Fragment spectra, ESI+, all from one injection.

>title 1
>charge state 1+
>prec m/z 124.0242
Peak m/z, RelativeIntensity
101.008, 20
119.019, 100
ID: Likely magnesium adduct ion: MgC4H6NO2+. Observed at 1932 s.

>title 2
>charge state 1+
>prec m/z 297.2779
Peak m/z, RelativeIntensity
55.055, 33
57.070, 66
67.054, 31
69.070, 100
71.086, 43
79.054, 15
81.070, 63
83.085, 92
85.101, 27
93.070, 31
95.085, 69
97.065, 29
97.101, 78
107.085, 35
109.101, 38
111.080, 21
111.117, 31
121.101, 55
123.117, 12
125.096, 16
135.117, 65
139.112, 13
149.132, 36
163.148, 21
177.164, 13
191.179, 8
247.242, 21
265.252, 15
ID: A weak lead: FA 18:1 methyl ester, C19H36O2, [M+H]+. Observed at 1934 s.
Peaks: m/z 265.252 C18H33O+; m/z 247.242 C18H31+; m/z 163.148 C12H19+; m/z 149.132 C11H17+; m/z 139.112 C9H15O+; m/z 135.117 C10H15+; m/z 125.096 C8H13O+; m/z 123.117 C9H15+; m/z 121.101 C9H13+; m/z 111.117 C8H15+; m/z 111.080 C7H11O+; m/z 109.101 C8H13+; m/z 107.085 C8H11+; m/z 97.101 C7H13+; m/z 97.065 C6H9O+; m/z 95.085 C7H11+; m/z 93.070 C7H9+; m/z 85.101 C6H13+; m/z 83.085 C6H11+; m/z 81.070 C6H9+; m/z 79.054 C6H7+; m/z 71.086 C5H11+; m/z 69.070 C5H9+; m/z 67.054 C5H7+; m/z 57.070 C4H9+; m/z 55.055 C4H7+

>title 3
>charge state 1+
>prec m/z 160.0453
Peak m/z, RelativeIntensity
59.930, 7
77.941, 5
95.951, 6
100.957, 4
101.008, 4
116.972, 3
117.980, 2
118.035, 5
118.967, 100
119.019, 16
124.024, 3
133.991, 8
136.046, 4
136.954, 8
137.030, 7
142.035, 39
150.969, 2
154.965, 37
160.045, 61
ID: Likely magnesium adduct ion: MgC4H10NO4+. This scan alone may not settle the call. The spectrum may be mixed. Observed at 1933 s.

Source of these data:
Source: Mus musculus
MS platform: Thermo Exactive Plus Orbitrap
Method: HILIC, positive mode
Material: bone marrow-derived macrophages
Genotype: wild type
Treatment: cystine starvation plus LPS
Time: 9 h
This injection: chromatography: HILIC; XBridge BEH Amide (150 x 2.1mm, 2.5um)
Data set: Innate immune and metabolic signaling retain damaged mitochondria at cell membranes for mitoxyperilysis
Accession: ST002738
